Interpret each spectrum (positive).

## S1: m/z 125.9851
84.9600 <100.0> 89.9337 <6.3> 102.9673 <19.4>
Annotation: Reads as calcium adduct ion (CaC3H4NO2+). This scan alone may not settle the call. Eluted at 0.9 min.

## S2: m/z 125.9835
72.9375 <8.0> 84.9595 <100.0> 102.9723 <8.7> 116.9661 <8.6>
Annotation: Reads as calcium adduct ion (CaC3H4NO2+). Eluted at 1.5 min.

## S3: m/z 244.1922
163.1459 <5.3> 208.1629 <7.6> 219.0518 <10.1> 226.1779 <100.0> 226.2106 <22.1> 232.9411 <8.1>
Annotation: The ion is C13H26NO3+. This scan alone may not settle the call. Eluted at 4.0 min.

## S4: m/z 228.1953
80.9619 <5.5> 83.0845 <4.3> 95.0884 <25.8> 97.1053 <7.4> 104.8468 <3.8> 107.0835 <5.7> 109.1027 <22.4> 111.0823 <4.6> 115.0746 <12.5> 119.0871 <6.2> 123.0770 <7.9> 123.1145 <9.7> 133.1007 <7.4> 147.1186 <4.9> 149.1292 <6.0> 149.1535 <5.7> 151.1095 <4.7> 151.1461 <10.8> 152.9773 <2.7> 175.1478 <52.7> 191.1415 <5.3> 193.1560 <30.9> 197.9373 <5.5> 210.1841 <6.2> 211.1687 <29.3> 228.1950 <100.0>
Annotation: The ion is C13H26NO2+. This scan alone may not settle the call. Eluted at 4.3 min.

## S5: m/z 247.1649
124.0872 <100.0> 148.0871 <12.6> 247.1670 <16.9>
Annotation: Ion formula probably C12H19N6+. This scan alone may not settle the call. Eluted at 5.5 min.
Peaks:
  247.1670: C12H19N6+ (precursor)
  148.0871: C8H10N3+ (loss of C4H9N3)
  124.0872: C6H10N3+

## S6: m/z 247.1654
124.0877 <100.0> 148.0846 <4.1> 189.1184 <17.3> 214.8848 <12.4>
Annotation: Ion formula probably C12H19N6+. Eluted at 5.5 min.
Peaks:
  124.0877: C6H10N3+

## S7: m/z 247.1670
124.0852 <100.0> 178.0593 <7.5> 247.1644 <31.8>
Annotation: Ion formula probably C12H19N6+. This scan alone may not settle the call. Some main peaks are unassigned, so the spectrum may be mixed. Eluted at 6.0 min.

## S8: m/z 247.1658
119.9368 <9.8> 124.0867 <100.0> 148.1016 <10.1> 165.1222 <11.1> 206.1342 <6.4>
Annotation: Ion formula probably C12H19N6+. This scan alone may not settle the call. Eluted at 6.2 min.
Peaks:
  124.0867: C6H10N3+

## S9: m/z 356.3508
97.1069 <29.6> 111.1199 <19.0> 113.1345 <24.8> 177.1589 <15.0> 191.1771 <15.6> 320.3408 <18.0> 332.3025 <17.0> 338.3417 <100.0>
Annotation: Ion formula probably C22H46NO2+. Some main peaks are unassigned, so the spectrum may be mixed. Eluted at 7.1 min.

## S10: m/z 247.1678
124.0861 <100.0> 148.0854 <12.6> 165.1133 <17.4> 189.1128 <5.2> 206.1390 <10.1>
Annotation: Ion formula probably C12H19N6+. Eluted at 7.4 min.
Peaks:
  206.1390: C10H16N5+ (loss of C2H3N)
  189.1128: C10H13N4+ (loss of C2H6N2)
  165.1133: C8H13N4+ (loss of C4H6N2)
  148.0854: C8H10N3+ (loss of C4H9N3)
  124.0861: C6H10N3+

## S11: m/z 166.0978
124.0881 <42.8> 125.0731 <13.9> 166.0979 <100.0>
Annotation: The ion is C8H12N3O+. Eluted at 7.4 min.

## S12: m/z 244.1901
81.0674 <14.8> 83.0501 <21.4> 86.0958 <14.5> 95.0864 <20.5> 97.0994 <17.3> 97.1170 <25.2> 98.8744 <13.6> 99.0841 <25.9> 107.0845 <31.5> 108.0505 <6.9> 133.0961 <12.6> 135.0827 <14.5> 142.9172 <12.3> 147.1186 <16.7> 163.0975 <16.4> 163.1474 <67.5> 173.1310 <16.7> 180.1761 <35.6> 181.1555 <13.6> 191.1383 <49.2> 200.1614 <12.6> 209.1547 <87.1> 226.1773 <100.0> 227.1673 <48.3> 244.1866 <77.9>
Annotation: Small ions: 95.0864 C7H11+, 86.0958 C5H12N+, 83.0501 C5H7O+. Eluted at 7.5 min.

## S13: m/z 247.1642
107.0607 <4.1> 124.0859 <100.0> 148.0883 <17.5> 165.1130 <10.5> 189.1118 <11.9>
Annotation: Ion formula probably C12H19N6+. Eluted at 7.8 min.
Peaks:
  189.1118: C10H13N4+ (loss of C2H6N2)
  165.1130: C8H13N4+ (loss of C4H6N2)
  124.0859: C6H10N3+
  107.0607: C6H7N2+

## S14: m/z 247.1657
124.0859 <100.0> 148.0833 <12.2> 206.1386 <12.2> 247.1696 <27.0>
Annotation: The ion is C12H19N6+. This scan alone may not settle the call. Eluted at 7.8 min.
Peaks:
  206.1386: C10H16N5+ (loss of C2H3N)
  124.0859: C6H10N3+

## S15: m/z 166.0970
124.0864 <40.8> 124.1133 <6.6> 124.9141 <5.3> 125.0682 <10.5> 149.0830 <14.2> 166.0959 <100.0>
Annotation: Ion formula probably C8H12N3O+. Eluted at 7.8 min.
Peaks:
  166.0959: C8H12N3O+ (precursor)
  124.0864: C6H10N3+ (loss of C2H2O)

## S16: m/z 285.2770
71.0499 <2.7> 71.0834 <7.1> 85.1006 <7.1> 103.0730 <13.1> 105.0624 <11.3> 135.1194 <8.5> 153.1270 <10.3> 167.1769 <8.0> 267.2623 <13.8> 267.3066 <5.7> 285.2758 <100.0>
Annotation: Ion formula probably C18H37O2+. This scan alone may not settle the call. Eluted at 8.1 min.

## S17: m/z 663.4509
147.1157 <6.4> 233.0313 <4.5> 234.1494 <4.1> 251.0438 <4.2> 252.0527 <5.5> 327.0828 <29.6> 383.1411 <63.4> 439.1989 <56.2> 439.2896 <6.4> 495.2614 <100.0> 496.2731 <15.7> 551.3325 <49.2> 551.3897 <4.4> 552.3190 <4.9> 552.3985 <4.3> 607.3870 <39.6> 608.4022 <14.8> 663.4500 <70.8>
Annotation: [M+H]+ of C42H63O4P; probably Tris(2,4-di-tert-butylphenyl)phosphate, CC(C)(C)c1ccc(OP(=O)(Oc2ccc(C(C)(C)C)cc2C(C)(C)C)Oc2ccc(C(C)(C)C)cc2C(C)(C)C)c(C(C)(C)C)c1 or a near isomer. Class: Organic phosphoric acids and derivatives. Eluted at 9.0 min.
Peaks:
  663.4500: C42H64O4P+ (precursor)
  608.4022: C38H57O4P+•
  607.3870: C38H56O4P+ (loss of C4H8)
  496.2731: C30H41O4P+•
  495.2614: C30H40O4P+
  383.1411: C22H24O4P+
  147.1157: C11H15+
Structure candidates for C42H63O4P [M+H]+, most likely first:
  Tris(2,4-di-tert-butylphenyl)phosphate, CC(C)(C)c1ccc(OP(=O)(Oc2ccc(C(C)(C)C)cc2C(C)(C)C)Oc2ccc(C(C)(C)C)cc2C(C)(C)C)c(C(C)(C)C)c1 0.40
  not listed 0.60

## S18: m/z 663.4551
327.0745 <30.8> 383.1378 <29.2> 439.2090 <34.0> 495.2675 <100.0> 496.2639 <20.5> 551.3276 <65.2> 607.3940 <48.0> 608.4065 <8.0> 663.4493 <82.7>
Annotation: [M+H]+ of C42H63O4P; probably Tris(2,4-di-tert-butylphenyl)phosphate, CC(C)(C)c1ccc(OP(=O)(Oc2ccc(C(C)(C)C)cc2C(C)(C)C)Oc2ccc(C(C)(C)C)cc2C(C)(C)C)c(C(C)(C)C)c1 or a near isomer. Class: Organic phosphoric acids and derivatives. Eluted at 9.1 min.
Peaks:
  663.4493: C42H64O4P+ (precursor)
  607.3940: C38H56O4P+ (loss of C4H8)
  551.3276: C34H48O4P+
  495.2675: C30H40O4P+
  383.1378: C22H24O4P+
Structure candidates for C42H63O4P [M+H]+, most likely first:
  Tris(2,4-di-tert-butylphenyl)phosphate, CC(C)(C)c1ccc(OP(=O)(Oc2ccc(C(C)(C)C)cc2C(C)(C)C)Oc2ccc(C(C)(C)C)cc2C(C)(C)C)c(C(C)(C)C)c1 0.39
  not listed 0.61

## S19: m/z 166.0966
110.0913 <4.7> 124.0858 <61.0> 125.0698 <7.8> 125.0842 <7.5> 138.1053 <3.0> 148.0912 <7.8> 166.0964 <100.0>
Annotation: Likely formula C8H11N3O ([M+H]+, ion C8H12N3O+). Eluted at 9.5 min.
Peaks:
  166.0964: C8H12N3O+ (precursor)
  125.0698: C6H9N2O+ (loss of C2H3N)
  124.0858: C6H10N3+ (loss of C2H2O)
Structure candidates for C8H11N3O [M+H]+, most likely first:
  N-(2,5-dimethylpyrimidin-4-yl)acetamide, CC(=O)Nc1nc(C)ncc1C (in silico) 0.09
  CC(=O)Nc1cnc(C)nc1C (in silico) 0.04
  CC(=O)Nc1nc(C)cnc1C (in silico) 0.04
  not listed 0.83

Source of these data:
Mass spectrometer: Maxis II qTOF
Study design: 3D molecular cartography of a rosemary plant, mapping metabolite distribution across plant zones and organs (leaf, stem, flower). Samples were taken from numbered zones of one plant, with solvent blanks included.
Run type: blank
Method: Maxis II qTOF
Title: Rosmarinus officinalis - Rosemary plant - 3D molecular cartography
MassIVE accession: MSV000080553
